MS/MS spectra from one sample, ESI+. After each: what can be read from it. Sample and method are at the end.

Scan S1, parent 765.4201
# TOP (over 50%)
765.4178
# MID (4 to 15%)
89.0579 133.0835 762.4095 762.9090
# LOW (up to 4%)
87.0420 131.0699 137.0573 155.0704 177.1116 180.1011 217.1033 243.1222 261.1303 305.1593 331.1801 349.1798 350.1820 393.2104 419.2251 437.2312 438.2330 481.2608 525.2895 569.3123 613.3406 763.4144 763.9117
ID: By mass alone: 89.0579 C4H9O2+, 87.0420 C4H7O2+. Commonly read as 89.0579 (polyethylene glycol unit), though other structures fit. RT 243 s.

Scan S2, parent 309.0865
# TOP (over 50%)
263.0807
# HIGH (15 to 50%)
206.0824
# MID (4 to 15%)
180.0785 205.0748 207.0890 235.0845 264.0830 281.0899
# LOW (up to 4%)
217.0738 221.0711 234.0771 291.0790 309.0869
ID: Likely Flazin, O=C(O)c1cc2c([nH]c3ccccc32)c(-c2ccc(CO)o2)n1 (C17H12N2O4, [M+H]+). Confidence 0.81. RT 242 s.
Peaks:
- 180.0785: C13H10N+
- 205.0748: C14H9N2+
- 206.0824: C14H10N2+•
- 207.0890: C14H11N2+
- 235.0845: C15H11N2O+ (C2H2O3 lost)
- 263.0807: C16H11N2O2+ (CH2O2 lost)
- 281.0899: C16H13N2O3+ (CO lost)
- 309.0869: C17H13N2O4+ precursor
Candidates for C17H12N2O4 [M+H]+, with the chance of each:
- Flazin, O=C(O)c1cc2c([nH]c3ccccc32)c(-c2ccc(CO)o2)n1 0.81
- something else 0.19

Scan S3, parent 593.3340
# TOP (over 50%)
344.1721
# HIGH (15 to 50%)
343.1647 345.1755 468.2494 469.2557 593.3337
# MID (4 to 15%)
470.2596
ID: C33H45N4O6+; most likely C33H44N4O6 as [M+H]+. No structure assigned. Likely class: Tetrapyrroles and derivatives. Confidence 0.74. RT 244 s.
Peaks:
- 344.1721: C22H22N3O+
- 468.2494: C31H34NO3+
- 469.2557: C28H37O6+
- 593.3337: C33H45N4O6+ precursor
Candidates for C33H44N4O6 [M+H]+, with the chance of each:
- CCC1=C(C)C(Cc2[nH]c(C=C3N=C(CC4NC(=O)C(C)C4CC)C(C)=C3CCC(=O)O)c(CCC(=O)O)c2C)NC1=O (in silico) 0.16
- something else 0.84

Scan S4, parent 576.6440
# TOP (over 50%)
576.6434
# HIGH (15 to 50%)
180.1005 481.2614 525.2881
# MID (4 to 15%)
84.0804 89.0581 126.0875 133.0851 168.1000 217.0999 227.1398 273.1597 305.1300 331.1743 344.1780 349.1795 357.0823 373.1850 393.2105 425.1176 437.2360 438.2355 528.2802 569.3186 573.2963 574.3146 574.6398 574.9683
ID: Ion formula probably C40H82N+. RT 249 s.

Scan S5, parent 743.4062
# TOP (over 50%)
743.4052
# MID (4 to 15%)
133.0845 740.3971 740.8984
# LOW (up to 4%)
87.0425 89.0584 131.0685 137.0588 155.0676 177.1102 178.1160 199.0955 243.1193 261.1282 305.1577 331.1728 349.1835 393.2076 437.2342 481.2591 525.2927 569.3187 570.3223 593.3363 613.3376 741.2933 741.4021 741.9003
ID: By mass alone: 89.0584 C4H9O2+, 87.0425 C4H7O2+. Commonly read as 89.0584 (polyethylene glycol unit), though other structures fit. RT 241 s.

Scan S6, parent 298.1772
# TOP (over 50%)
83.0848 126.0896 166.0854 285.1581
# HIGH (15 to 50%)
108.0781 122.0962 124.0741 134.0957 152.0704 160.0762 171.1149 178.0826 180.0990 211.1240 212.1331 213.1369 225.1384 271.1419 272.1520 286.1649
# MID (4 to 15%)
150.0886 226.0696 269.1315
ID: By mass alone: 152.0704 C8H10NO2+, 134.0957 C9H12N+, 122.0962 C8H12N+, 83.0848 C6H11+. RT 248 s.

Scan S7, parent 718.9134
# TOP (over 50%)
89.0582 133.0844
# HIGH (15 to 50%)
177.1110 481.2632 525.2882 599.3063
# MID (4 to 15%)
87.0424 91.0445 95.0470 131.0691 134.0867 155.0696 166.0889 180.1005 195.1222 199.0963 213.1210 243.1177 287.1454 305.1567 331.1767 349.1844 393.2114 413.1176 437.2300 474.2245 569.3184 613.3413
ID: By mass alone: 89.0582 C4H9O2+, 87.0424 C4H7O2+. Commonly read as 89.0582 (polyethylene glycol unit), though other structures fit. RT 240 s.

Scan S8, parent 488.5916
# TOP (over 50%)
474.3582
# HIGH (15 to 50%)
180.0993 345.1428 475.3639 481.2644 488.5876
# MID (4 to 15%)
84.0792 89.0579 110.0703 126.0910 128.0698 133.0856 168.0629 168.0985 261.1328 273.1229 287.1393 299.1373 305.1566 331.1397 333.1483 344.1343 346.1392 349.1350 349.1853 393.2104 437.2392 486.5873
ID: By mass alone: 126.0910 C7H12NO+, 89.0579 C4H9O2+. RT 240 s.

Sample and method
Source: Homo sapiens
Mass spectrometer: maXis
Preparation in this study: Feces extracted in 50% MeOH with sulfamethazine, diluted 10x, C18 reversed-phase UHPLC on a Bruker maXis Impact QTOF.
Material: feces
Method: C18 RP-UHPLC, Bruker maXis Impact
Clinical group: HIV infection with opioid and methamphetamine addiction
Treatment: no buffer
Extract: 50% methanol
Study: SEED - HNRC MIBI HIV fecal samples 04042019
Tags: CMI, SEED, HIV, fecal, Human
Accession: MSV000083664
